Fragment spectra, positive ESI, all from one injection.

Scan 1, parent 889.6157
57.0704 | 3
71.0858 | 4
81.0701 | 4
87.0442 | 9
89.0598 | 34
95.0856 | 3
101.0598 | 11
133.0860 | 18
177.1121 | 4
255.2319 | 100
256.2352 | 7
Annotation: By mass alone: 89.0598 C4H9O2+, 87.0442 C4H7O2+. Often a marker: 89.0598 (polyethylene glycol unit); isomers are possible. Elutes at 7.2 min.

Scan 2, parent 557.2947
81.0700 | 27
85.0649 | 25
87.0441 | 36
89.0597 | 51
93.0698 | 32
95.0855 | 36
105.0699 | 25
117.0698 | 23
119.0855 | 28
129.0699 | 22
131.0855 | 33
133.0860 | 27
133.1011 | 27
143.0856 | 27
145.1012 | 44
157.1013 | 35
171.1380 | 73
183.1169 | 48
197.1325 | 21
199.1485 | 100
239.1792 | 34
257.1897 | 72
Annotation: Best ion formula, uncertain: C28H45O11+. Another ion of the same compound would help confirm this. Elutes at 5.6 min.
Peak formulas, by exact mass: m/z 81.0700 C6H9+ | m/z 85.0649 C5H9O+ | m/z 87.0441 C4H7O2+ | m/z 89.0597 C4H9O2+ | m/z 93.0698 C7H9+ | m/z 95.0855 C7H11+ | m/z 105.0699 C8H9+ | m/z 117.0698 C9H9+ | m/z 119.0855 C9H11+ | m/z 129.0699 C10H9+ | m/z 131.0855 C10H11+ | m/z 143.0856 C11H11+ | m/z 145.1012 C11H13+ | m/z 157.1013 C12H13+ | m/z 171.1380 C10H19O2+ | m/z 183.1169 C14H15+ | m/z 197.1325 C15H17+ | m/z 199.1485 C15H19+ | m/z 239.1792 C18H23+ | m/z 257.1897 C18H25O+

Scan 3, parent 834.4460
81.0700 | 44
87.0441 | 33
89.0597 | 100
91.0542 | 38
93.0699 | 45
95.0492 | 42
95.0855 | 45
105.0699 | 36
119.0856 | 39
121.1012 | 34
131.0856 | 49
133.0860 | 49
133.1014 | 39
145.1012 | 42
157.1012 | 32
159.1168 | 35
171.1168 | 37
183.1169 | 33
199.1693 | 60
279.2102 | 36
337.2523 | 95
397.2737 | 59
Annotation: Best ion formula, uncertain: C40H68NO17+. Elutes at 6.3 min.
Peak formulas, by exact mass: m/z 81.0700 C6H9+ | m/z 87.0441 C4H7O2+ | m/z 89.0597 C4H9O2+ | m/z 91.0542 C7H7+ | m/z 93.0699 C7H9+ | m/z 95.0492 C6H7O+ | m/z 95.0855 C7H11+ | m/z 105.0699 C8H9+ | m/z 119.0856 C9H11+ | m/z 121.1012 C9H13+ | m/z 131.0856 C10H11+ | m/z 145.1012 C11H13+ | m/z 157.1012 C12H13+ | m/z 159.1168 C12H15+ | m/z 171.1168 C13H15+ | m/z 183.1169 C14H15+ | m/z 199.1693 C12H23O2+ | m/z 279.2102 C21H27+ | m/z 337.2523 C24H33O+ | m/z 397.2737 C26H37O3+

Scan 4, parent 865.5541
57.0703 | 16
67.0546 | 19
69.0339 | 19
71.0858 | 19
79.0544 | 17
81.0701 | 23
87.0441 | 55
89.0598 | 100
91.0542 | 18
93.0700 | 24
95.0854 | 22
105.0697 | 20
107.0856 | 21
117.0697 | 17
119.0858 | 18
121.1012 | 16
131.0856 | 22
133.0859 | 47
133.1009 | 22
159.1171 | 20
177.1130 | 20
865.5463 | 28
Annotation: C42H82NaO16+; most likely C42H82O16 as [M+Na]+. No structure assigned. Another ion of the same compound would help confirm this. Elutes at 7.4 min.
Peak formulas, by exact mass: m/z 57.0703 C4H9+ | m/z 67.0546 C5H7+ | m/z 69.0339 C4H5O+ | m/z 71.0858 C5H11+ | m/z 79.0544 C6H7+ | m/z 81.0701 C6H9+ | m/z 87.0441 C4H7O2+ | m/z 89.0598 C4H9O2+ | m/z 91.0542 C7H7+ | m/z 93.0700 C7H9+ | m/z 95.0854 C7H11+ | m/z 105.0697 C8H9+ | m/z 107.0856 C8H11+ | m/z 117.0697 C9H9+ | m/z 119.0858 C9H11+ | m/z 121.1012 C9H13+ | m/z 131.0856 C10H11+ | m/z 159.1171 C12H15+ | m/z 177.1130 C8H17O4+ | m/z 865.5463 C42H82NaO16+ precursor

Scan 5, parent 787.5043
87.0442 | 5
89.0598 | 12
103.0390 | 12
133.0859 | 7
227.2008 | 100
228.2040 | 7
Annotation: [M+H]+ of C38H74O16; a weak lead is CCCCCCCCCCCC(=O)OCCOCCOCCOCCOCCOCCOCCOCCOCCOCCOCCOCCOCC(=O)O or something close to it. Elutes at 6.6 min.
Peak formulas, by exact mass: m/z 87.0442 C4H7O2+ | m/z 89.0598 C4H9O2+ | m/z 103.0390 C4H7O3+ | m/z 227.2008 C14H27O2+
Candidates for C38H74O16 [M+H]+, with the chance of each: 0.56 CCCCCCCCCCCC(=O)OCCOCCOCCOCCOCCOCCOCCOCCOCCOCCOCCOCCOCC(=O)O | 0.44 other

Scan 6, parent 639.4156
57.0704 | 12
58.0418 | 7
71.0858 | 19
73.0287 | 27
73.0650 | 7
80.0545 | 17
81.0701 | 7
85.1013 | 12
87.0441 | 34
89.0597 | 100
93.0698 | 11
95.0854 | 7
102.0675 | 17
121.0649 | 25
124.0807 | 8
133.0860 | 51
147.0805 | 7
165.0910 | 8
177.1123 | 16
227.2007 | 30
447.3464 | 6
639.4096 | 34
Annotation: By mass alone: 95.0854 C7H11+, 93.0698 C7H9+, 89.0597 C4H9O2+, 87.0441 C4H7O2+, 85.1013 C6H13+, 81.0701 C6H9+, 73.0650 C4H9O+, 73.0287 C3H5O2+, 71.0858 C5H11+, 57.0704 C4H9+. Often a marker: 89.0597 (polyethylene glycol unit); isomers are possible. Elutes at 6.6 min.

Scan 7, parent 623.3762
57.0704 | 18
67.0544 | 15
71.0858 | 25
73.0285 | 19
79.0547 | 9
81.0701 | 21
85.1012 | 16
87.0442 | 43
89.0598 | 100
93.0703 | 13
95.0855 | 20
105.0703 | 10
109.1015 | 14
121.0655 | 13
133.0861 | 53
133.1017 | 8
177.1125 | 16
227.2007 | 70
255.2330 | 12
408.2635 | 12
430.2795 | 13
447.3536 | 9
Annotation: Ranked ion formulas (unconfirmed): C34H55O10+ (score 0.17, explains 92%). By mass alone: 121.0655 C8H9O+, 109.1015 C8H13+, 105.0703 C8H9+, 95.0855 C7H11+, 93.0703 C7H9+, 89.0598 C4H9O2+, 87.0442 C4H7O2+, 85.1012 C6H13+, 81.0701 C6H9+, 79.0547 C6H7+, 73.0285 C3H5O2+, 71.0858 C5H11+, 67.0544 C5H7+, 57.0704 C4H9+. Often a marker: 89.0598 (polyethylene glycol unit); isomers are possible. Elutes at 7.2 min.

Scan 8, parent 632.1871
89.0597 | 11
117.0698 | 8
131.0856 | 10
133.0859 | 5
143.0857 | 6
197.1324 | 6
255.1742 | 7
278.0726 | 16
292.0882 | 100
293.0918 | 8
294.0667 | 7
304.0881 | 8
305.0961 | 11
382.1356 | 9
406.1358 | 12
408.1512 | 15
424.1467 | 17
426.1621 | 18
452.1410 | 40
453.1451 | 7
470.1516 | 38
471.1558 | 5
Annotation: By mass alone: 143.0857 C11H11+, 131.0856 C10H11+, 117.0698 C9H9+, 89.0597 C4H9O2+. Elutes at 5.4 min.

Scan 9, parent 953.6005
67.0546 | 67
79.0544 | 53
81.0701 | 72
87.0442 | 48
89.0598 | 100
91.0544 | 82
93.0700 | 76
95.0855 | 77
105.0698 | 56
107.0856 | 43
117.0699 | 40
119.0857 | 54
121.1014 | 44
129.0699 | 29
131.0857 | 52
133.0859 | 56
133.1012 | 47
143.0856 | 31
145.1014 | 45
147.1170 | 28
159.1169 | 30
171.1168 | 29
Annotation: By mass alone: 171.1168 C13H15+, 159.1169 C12H15+, 147.1170 C11H15+, 145.1014 C11H13+, 143.0856 C11H11+, 131.0857 C10H11+, 129.0699 C10H9+, 121.1014 C9H13+, 119.0857 C9H11+, 117.0699 C9H9+, 107.0856 C8H11+, 105.0698 C8H9+, 95.0855 C7H11+, 93.0700 C7H9+, 91.0544 C7H7+, 89.0598 C4H9O2+, 87.0442 C4H7O2+, 81.0701 C6H9+, 79.0544 C6H7+, 67.0546 C5H7+. Often a marker: 91.0544 (benzyl or tropylium), 89.0598 (polyethylene glycol unit); isomers are possible. Elutes at 7.8 min.

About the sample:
Sample origin: Homo sapiens
Acquired on: Q Exactive
Study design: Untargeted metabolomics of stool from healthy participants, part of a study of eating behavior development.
Method: C18 RP-UHPLC, Q Exactive, positive mode
Clinical group: healthy
Extract: ethanol-water (9:1)
Material: stool
Data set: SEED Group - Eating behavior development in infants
